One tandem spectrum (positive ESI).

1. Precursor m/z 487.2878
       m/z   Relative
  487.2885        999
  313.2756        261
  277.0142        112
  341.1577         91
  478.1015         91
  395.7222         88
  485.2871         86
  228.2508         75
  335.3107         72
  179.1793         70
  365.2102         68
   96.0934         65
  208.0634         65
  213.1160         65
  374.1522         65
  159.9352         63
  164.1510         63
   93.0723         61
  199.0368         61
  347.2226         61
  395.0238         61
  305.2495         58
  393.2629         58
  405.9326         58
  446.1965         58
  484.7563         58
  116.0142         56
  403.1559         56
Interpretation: Ion formula probably C25H44O7P+. Another ion of the same compound would help confirm this. RT 7.4 min.

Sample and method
Sample origin: Mus musculus
Acquired on: maXis
Preparation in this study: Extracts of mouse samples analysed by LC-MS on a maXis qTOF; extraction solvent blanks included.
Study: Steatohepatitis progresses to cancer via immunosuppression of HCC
